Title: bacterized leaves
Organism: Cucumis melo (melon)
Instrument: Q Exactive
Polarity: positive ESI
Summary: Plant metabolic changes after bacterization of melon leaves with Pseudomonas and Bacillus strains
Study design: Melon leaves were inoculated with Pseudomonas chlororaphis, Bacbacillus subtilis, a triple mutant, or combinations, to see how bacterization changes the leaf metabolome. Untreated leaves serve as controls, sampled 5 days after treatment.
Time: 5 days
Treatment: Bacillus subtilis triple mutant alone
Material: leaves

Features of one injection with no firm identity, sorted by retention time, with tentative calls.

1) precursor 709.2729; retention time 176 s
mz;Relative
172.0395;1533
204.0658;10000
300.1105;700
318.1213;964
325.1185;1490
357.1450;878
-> Ion formula probably C35H41N4O12+. (p = 0.58).
Fragment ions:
  172.0395 = C10H6NO2+
  204.0658 = C11H10NO3+
  325.1185 = C18H17N2O4+
  357.1450 = C19H21N2O5+
Possible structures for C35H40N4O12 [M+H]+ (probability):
  COC(=O)C1C(=O)c2c([nH]c(Cc3[nH]c(C=O)c(C)c3CCO)c2C)C1c1[nH]c(CC2NC(=O)C(C(O)CO)=C2C(=O)O)c(C)c1CCC(=O)O (in silico): 12%
  something else: 88%

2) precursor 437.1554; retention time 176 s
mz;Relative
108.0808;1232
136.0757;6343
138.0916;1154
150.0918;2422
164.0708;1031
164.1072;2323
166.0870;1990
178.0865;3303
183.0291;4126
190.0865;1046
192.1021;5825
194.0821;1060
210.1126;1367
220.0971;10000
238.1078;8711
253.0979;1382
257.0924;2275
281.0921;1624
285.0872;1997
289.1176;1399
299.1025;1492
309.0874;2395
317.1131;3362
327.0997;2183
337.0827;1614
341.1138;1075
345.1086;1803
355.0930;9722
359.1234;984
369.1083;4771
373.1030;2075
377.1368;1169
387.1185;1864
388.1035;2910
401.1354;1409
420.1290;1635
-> Likely formula C20H24N2O9 ([M+H]+, ion C20H25N2O9+). (p = 0.78).
Fragment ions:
  108.0808 = C7H10N+
  136.0757 = C8H10NO+
  138.0916 = C8H12NO+
  150.0918 = C9H12NO+
  164.0708 = C9H10NO2+
  164.1072 = C10H14NO+
  166.0870 = C9H12NO2+
  178.0865 = C10H12NO2+
  183.0291 = C8H7O5+
  190.0865 = C11H12NO2+
  192.1021 = C11H14NO2+
  194.0821 = C10H12NO3+
  210.1126 = C11H16NO3+
  220.0971 = C12H14NO3+
  238.1078 = C12H16NO4+
  253.0979 = C15H13N2O2+
  257.0924 = C14H13N2O3+
  285.0872 = C15H13N2O4+
  289.1176 = C15H17N2O4+
  299.1025 = C16H15N2O4+
  309.0874 = C17H13N2O4+
  317.1131 = C16H17N2O5+
  337.0827 = C18H13N2O5+
  341.1138 = C18H17N2O5+ loss of C2H8O4
  345.1086 = C17H17N2O6+ loss of C3H8O3
  355.0930 = C18H15N2O6+ loss of C2H10O3
  359.1234 = C18H19N2O6+ loss of C2H6O3
  369.1083 = C19H17N2O6+ loss of CH8O3
  373.1030 = C18H17N2O7+ loss of C2H8O2
  387.1185 = C19H19N2O7+ loss of CH6O2
  388.1035 = C19H18NO8+ loss of CH7NO
  401.1354 = C20H21N2O7+ loss of 2 H2O
  420.1290 = C20H22NO9+ loss of NH3

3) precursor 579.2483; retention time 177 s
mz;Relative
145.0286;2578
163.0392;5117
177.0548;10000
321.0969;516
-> Ion formula probably C29H39O12+. (p = 0.50).
Fragment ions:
  145.0286 = C9H5O2+
  163.0392 = C9H7O3+
  177.0548 = C10H9O3+
  321.0969 = C16H17O7+

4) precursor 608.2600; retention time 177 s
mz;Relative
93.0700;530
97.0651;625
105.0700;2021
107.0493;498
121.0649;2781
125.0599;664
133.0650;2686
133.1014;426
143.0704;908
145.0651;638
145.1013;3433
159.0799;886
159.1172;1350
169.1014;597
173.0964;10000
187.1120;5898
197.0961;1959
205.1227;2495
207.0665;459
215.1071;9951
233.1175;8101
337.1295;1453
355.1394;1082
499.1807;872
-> Ion formula probably C26H42NO15+. (p = 0.68).
Fragment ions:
  93.0700 = C7H9+
  97.0651 = C6H9O+
  105.0700 = C8H9+
  107.0493 = C7H7O+
  121.0649 = C8H9O+
  125.0599 = C7H9O2+
  133.0650 = C9H9O+
  133.1014 = C10H13+
  143.0704 = C7H11O3+
  145.0651 = C10H9O+
  145.1013 = C11H13+
  159.0799 = C11H11O+
  159.1172 = C12H15+
  169.1014 = C13H13+
  173.0964 = C12H13O+
  187.1120 = C13H15O+
  197.0961 = C14H13O+
  205.1227 = C13H17O2+
  207.0665 = C11H11O4+
  215.1071 = C14H15O2+
  233.1175 = C14H17O3+
  337.1295 = C17H21O7+
  355.1394 = C17H23O8+
  499.1807 = C23H31O12+

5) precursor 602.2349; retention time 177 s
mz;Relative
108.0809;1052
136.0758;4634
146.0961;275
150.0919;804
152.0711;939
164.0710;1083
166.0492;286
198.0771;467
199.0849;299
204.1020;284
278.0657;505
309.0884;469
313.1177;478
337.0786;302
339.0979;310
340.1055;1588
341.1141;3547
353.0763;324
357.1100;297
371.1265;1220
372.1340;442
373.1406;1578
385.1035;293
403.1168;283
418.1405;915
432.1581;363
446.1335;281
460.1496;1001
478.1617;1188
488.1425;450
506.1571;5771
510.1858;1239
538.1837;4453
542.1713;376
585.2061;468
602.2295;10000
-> Formula candidates: C29H36N3O11+ (95% of fragment height). By mass alone: 152.0711 C8H10NO2+, 150.0919 C9H12NO+, 136.0758 C8H10NO+, 108.0809 C7H10N+. Commonly read as 136.0758 (tyrosine immonium), though other structures fit.

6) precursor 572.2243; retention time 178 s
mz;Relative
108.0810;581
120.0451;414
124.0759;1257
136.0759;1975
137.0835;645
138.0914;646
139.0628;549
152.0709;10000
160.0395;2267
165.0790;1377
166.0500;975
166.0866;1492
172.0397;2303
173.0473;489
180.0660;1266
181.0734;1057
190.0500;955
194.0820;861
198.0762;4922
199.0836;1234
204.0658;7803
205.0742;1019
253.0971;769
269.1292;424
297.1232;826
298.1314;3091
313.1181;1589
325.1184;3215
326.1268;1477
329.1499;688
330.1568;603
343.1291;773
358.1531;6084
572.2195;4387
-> Formula candidates: C28H34N3O10+ (100% of fragment height). By mass alone: 152.0709 C8H10NO2+, 138.0914 C8H12NO+, 136.0759 C8H10NO+, 124.0759 C7H10NO+, 108.0810 C7H10N+. Commonly read as 136.0759 (tyrosine immonium), though other structures fit.

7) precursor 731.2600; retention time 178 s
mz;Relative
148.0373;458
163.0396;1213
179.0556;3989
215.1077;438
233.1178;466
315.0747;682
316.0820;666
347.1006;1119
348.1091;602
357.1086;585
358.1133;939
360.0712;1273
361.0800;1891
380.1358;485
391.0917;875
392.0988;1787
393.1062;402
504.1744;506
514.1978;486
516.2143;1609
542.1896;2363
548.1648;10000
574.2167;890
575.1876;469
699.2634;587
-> Not annotated.

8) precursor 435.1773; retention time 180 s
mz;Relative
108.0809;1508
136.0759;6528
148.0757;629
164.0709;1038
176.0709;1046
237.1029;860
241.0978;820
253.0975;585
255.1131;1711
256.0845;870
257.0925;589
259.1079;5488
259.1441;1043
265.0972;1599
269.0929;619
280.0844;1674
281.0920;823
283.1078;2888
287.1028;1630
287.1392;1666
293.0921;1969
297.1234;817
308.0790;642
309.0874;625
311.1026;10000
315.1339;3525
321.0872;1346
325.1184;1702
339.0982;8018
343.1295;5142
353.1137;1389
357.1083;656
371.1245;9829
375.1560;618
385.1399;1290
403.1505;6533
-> Likely formula C21H26N2O8 ([M+H]+, ion C21H27N2O8+). (p = 0.81).
Fragment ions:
  108.0809 = C7H10N+
  136.0759 = C8H10NO+
  148.0757 = C9H10NO+
  164.0709 = C9H10NO2+
  176.0709 = C10H10NO2+
  237.1029 = C15H13N2O+
  241.0978 = C14H13N2O2+
  253.0975 = C15H13N2O2+
  255.1131 = C15H15N2O2+
  257.0925 = C14H13N2O3+
  259.1079 = C14H15N2O3+
  259.1441 = C15H19N2O2+
  269.0929 = C15H13N2O3+
  283.1078 = C16H15N2O3+
  287.1028 = C15H15N2O4+
  287.1392 = C16H19N2O3+
  297.1234 = C17H17N2O3+
  315.1339 = C17H19N2O4+
  321.0872 = C18H13N2O4+
  325.1184 = C18H17N2O4+
  339.0982 = C18H15N2O5+ loss of C3H12O3
  343.1295 = C18H19N2O5+ loss of C3H8O3
  353.1137 = C19H17N2O5+ loss of C2H10O3
  357.1083 = C18H17N2O6+ loss of C3H10O2
  371.1245 = C19H19N2O6+ loss of C2H8O2
  375.1560 = C19H23N2O6+ loss of C2H4O2
  385.1399 = C20H21N2O6+ loss of CH6O2
  403.1505 = C20H23N2O7+ loss of CH4O

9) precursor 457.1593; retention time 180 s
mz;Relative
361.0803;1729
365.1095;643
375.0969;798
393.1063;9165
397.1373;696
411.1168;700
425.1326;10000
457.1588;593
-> Likely formula C21H26N2O8 ([M+Na]+, ion C21H26N2NaO8+). Another ion of the same compound would help confirm this. (p = 0.76).
Fragment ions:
  365.1095 = C18H18N2NaO5+ loss of C3H8O3
  397.1373 = C19H22N2NaO6+ loss of C2H4O2
  411.1168 = C19H20N2NaO7+ loss of C2H6O
  425.1326 = C20H22N2NaO7+ loss of CH4O
  457.1588 = C21H26N2NaO8+ precursor

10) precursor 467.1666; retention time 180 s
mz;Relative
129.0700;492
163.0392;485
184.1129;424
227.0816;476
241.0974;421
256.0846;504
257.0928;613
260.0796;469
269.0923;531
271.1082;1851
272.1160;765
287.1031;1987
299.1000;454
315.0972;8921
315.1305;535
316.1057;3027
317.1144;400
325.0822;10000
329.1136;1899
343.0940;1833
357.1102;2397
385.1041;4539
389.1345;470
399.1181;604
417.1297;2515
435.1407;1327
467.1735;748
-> Losses from the precursor: CH4O to 435.1407, C6H12O6 to 287.1031.

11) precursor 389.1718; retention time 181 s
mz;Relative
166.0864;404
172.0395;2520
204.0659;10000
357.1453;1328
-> Likely formula C20H24N2O6 ([M+H]+, ion C20H25N2O6+). (p = 0.74).
Fragment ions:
  166.0864 = C9H12NO2+
  172.0395 = C10H6NO2+
  204.0659 = C11H10NO3+
  357.1453 = C19H21N2O5+ loss of CH4O

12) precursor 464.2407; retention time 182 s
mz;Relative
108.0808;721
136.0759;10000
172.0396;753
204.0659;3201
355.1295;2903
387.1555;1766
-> By mass alone: 136.0759 C8H10NO+, 108.0808 C7H10N+. Commonly read as 136.0759 (tyrosine immonium), though other structures fit.

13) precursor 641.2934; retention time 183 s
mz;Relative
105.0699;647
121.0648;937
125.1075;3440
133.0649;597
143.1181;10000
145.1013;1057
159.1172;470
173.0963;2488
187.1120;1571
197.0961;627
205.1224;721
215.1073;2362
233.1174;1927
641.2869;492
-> Formula candidates: C30H45N2O13+ (100% of fragment height). By mass alone: 145.1013 C11H13+, 143.1181 C7H15N2O+, 125.1075 C7H13N2+, 121.0648 C8H9O+, 105.0699 C8H9+.

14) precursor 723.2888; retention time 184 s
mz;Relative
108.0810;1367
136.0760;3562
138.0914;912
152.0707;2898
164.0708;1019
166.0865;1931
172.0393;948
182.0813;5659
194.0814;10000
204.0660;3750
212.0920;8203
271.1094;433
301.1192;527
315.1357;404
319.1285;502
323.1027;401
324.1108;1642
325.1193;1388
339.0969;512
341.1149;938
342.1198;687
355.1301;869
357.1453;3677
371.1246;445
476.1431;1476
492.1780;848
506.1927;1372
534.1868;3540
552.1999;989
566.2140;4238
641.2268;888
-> By mass alone: 152.0707 C8H10NO2+, 138.0914 C8H12NO+, 136.0760 C8H10NO+, 108.0810 C7H10N+. Commonly read as 136.0760 (tyrosine immonium), though other structures fit.

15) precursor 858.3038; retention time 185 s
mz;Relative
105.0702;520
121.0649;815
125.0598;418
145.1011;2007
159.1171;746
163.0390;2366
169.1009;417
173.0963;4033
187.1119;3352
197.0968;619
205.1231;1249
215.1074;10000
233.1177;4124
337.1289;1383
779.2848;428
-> Ion formula probably C38H52NO21+. (p = 0.73).
Fragment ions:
  105.0702 = C8H9+
  121.0649 = C8H9O+
  125.0598 = C7H9O2+
  145.1011 = C11H13+
  159.1171 = C12H15+
  163.0390 = C9H7O3+
  169.1009 = C13H13+
  173.0963 = C12H13O+
  187.1119 = C13H15O+
  197.0968 = C14H13O+
  205.1231 = C13H17O2+
  215.1074 = C14H15O2+
  233.1177 = C14H17O3+
  337.1289 = C17H21O7+

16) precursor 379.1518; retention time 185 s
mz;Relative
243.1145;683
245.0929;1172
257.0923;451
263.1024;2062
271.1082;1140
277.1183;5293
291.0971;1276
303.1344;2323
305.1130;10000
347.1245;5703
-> Likely formula C18H22N2O7 ([M+H]+, ion C18H23N2O7+). (p = 0.86).
Fragment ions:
  245.0929 = C13H13N2O3+
  257.0923 = C14H13N2O3+
  263.1024 = C13H15N2O4+
  271.1082 = C15H15N2O3+
  277.1183 = C14H17N2O4+
  291.0971 = C14H15N2O5+ loss of C4H8O2
  303.1344 = C16H19N2O4+ loss of C2H4O3
  305.1130 = C15H17N2O5+ loss of C3H6O2
  347.1245 = C17H19N2O6+ loss of CH4O
